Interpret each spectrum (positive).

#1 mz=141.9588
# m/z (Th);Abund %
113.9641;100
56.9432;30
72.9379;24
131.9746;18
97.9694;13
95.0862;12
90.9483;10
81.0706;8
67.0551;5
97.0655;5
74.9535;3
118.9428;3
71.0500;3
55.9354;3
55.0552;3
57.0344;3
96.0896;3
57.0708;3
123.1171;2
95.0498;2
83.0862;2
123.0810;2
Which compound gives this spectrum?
Probably not a sample metabolite as such: iron adduct ion, FeC3H4NO2+. Retention time: 7.7 min.

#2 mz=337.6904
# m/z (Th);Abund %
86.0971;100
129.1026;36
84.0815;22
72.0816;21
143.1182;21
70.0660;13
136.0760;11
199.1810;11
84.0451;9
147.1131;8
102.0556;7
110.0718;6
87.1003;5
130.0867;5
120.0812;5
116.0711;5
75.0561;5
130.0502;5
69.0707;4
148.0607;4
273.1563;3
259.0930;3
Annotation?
By mass alone: 86.0971 C5H12N+, 84.0815 C5H10N+, 72.0816 C4H10N+. Retention time: 7.4 min.

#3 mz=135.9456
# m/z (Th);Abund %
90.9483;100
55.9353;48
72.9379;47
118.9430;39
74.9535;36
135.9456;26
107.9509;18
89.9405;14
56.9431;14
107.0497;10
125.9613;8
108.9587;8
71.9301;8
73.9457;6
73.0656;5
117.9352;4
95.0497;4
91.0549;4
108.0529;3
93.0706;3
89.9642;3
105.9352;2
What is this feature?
Reads as inorganic or metal-containing ion. Retention time: 7.5 min.

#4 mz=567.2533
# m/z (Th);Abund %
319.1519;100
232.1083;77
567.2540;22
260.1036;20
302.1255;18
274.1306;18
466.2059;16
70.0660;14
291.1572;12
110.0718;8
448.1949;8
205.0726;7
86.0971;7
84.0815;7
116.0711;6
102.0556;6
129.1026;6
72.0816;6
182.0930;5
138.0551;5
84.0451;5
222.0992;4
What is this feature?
By mass alone: 110.0718 C5H8N3+, 86.0971 C5H12N+, 70.0660 C4H8N+. Retention time: 7.5 min.

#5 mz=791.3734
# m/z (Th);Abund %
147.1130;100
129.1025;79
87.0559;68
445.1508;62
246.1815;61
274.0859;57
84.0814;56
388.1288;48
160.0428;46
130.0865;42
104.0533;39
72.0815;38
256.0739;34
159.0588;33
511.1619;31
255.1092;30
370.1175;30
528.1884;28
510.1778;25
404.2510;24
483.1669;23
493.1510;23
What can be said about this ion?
By mass alone: 147.1130 C6H15N2O2+, 87.0559 C3H7N2O+, 84.0814 C5H10N+. Retention time: 7.7 min.

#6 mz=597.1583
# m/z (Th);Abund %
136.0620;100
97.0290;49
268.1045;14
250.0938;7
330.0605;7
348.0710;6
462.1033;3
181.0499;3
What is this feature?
Tentatively Nc1ncnc2c1ncn2C1OC(COP(=O)(O)OC2C(CO)OC(n3cnc4c(N)ncnc43)C2O)C(O)C1O or a related isomer (C20H25N10O10P, [M+H]+). Class: Purine nucleotides. Retention time: 7.5 min.
Ranked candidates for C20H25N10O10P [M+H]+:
  Nc1ncnc2c1ncn2C1OC(COP(=O)(O)OC2C(CO)OC(n3cnc4c(N)ncnc43)C2O)C(O)C1O, p=0.32
  Nc1ncnc2c1ncn2C1OC(COP(=O)(O)OC2C(O)C(CO)OC2n2cnc3c(N)ncnc32)C(O)C1O, p=0.10
  Nc1ncnc2c1ncn2C1OC(COP(=O)(O)OCC2OC(n3cnc4c(N)ncnc43)C(O)C2O)C(O)C1O, p=0.04
  COC1OC(n2cnc3c(N)ncnc32)C(O)C1OP(=O)(O)OCC1OC(n2cnc3c(N)ncnc32)C(O)C1O, p=0.04
  something else, p=0.50

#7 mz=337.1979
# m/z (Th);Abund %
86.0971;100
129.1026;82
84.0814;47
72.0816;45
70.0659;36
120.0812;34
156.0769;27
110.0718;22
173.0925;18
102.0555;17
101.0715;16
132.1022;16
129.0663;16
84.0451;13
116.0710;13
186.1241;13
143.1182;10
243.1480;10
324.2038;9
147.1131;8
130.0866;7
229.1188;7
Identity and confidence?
Ranked ion formulas (unconfirmed): C14H29N2O7+ 0.12. By mass alone: 86.0971 C5H12N+, 84.0814 C5H10N+, 72.0816 C4H10N+. Retention time: 7.7 min.

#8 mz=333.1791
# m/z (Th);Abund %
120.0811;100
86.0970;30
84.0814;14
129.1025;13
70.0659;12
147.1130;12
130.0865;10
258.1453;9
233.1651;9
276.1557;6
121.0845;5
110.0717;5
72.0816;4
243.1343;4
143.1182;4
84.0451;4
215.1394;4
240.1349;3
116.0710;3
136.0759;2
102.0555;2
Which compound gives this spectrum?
By mass alone: 120.0811 C8H10N+, 86.0970 C5H12N+, 84.0814 C5H10N+. Retention time: 7.6 min.

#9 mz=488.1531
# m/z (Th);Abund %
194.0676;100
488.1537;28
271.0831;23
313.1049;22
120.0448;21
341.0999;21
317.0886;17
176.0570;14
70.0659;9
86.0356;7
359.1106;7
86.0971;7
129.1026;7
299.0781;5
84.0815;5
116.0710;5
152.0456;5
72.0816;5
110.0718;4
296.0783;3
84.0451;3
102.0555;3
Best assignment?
Tentative composition C20H22N7O8+. Retention time: 7.6 min.

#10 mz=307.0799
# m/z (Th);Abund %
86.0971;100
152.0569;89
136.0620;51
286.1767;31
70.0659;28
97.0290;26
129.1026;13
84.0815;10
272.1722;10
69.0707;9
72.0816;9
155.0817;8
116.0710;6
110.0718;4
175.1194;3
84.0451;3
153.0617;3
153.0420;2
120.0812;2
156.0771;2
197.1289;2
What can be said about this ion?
By mass alone: 97.0290 C5H5O2+, 86.0971 C5H12N+, 70.0659 C4H8N+. Retention time: 7.7 min.

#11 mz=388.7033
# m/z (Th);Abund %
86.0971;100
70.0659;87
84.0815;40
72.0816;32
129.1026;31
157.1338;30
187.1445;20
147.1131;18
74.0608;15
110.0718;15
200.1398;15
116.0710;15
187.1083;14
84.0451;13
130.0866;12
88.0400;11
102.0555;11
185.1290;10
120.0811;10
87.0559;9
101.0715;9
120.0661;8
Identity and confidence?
By mass alone: 86.0971 C5H12N+, 84.0815 C5H10N+, 70.0659 C4H8N+. Retention time: 7.5 min.

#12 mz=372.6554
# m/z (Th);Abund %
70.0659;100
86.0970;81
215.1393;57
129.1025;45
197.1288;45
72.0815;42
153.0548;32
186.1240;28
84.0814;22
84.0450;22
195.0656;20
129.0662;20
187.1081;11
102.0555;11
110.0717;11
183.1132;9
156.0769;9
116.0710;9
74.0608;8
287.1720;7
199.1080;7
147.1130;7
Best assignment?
By mass alone: 86.0970 C5H12N+, 72.0815 C4H10N+, 70.0659 C4H8N+. Retention time: 7.7 min.

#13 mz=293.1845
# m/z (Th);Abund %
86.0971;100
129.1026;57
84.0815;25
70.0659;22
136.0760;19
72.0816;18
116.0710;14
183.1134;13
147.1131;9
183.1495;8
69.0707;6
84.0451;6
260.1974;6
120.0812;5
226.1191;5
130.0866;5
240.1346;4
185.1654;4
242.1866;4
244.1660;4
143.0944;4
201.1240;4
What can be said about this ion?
By mass alone: 86.0971 C5H12N+, 84.0815 C5H10N+, 70.0659 C4H8N+. Retention time: 7.5 min.

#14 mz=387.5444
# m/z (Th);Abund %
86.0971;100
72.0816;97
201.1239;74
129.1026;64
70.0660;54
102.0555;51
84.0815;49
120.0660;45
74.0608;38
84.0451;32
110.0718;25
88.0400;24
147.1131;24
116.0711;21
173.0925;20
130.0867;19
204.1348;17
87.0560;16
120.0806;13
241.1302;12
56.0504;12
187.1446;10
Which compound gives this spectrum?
By mass alone: 86.0971 C5H12N+, 72.0816 C4H10N+, 70.0660 C4H8N+. Retention time: 7.6 min.

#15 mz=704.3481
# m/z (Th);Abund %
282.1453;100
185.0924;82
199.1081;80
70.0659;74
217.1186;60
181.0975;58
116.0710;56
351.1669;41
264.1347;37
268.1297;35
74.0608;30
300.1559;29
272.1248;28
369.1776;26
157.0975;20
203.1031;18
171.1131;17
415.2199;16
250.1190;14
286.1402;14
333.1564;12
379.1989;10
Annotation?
Tentative composition C29H50N7O13+. Retention time: 7.5 min.

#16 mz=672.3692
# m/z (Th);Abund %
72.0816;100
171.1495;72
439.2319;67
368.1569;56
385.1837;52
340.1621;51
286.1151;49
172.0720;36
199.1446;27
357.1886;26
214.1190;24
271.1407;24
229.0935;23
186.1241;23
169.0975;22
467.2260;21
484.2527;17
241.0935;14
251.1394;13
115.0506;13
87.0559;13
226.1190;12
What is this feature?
By mass alone: 172.0720 C6H10N3O3+, 115.0506 C4H7N2O2+, 72.0816 C4H10N+. Retention time: 7.7 min.

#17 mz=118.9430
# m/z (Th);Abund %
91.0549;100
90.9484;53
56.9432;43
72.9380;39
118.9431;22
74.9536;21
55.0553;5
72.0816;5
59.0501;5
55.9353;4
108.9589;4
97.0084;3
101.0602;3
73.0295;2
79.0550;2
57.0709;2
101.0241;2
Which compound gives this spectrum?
Probably not a sample metabolite as such: iron adduct ion, FeCH3O3+. Retention time: 7.7 min.

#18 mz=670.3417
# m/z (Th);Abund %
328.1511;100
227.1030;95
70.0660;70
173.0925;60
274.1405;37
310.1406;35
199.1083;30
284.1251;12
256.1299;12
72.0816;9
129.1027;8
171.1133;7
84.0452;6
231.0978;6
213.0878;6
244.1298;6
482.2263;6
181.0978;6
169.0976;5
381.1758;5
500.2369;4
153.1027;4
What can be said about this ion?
Tentative composition C29H48N7O11+. Retention time: 7.6 min.

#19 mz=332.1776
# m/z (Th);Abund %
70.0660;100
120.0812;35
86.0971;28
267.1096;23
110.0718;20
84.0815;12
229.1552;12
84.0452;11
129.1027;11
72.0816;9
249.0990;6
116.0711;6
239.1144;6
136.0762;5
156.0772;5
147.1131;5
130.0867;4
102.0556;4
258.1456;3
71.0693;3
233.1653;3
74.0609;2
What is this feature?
By mass alone: 120.0812 C8H10N+, 86.0971 C5H12N+, 70.0660 C4H8N+. Retention time: 7.7 min.

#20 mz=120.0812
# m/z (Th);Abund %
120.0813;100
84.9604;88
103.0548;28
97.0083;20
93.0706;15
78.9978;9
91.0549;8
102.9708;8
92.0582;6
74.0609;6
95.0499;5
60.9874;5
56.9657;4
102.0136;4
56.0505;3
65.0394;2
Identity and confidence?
Ion formula C8H10N+; adduct and structure open. Retention time: 7.5 min.

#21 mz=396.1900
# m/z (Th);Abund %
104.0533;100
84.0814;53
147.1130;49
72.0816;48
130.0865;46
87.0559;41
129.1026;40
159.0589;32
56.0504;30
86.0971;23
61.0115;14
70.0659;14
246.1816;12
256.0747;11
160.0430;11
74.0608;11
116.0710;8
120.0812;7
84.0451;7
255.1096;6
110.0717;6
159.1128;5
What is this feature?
By mass alone: 147.1130 C6H15N2O2+, 84.0814 C5H10N+, 72.0816 C4H10N+. Retention time: 7.7 min.

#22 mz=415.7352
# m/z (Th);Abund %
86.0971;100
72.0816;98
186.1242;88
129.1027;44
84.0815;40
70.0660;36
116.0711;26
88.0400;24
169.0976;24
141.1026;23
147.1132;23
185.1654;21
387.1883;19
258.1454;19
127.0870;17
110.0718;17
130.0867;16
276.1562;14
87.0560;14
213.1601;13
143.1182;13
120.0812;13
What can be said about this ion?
By mass alone: 86.0971 C5H12N+, 84.0815 C5H10N+, 72.0816 C4H10N+. Retention time: 7.8 min.

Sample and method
Source: Mus musculus
Mass spectrometer: Q-Exactive
Study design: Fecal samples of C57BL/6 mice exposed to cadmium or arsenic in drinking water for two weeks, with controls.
Medium: drinking water
Material: feces
Strain: C57BL/6
Method: nanoLC Q-Exactive positive DDA
Time: 2 weeks exposure
Study: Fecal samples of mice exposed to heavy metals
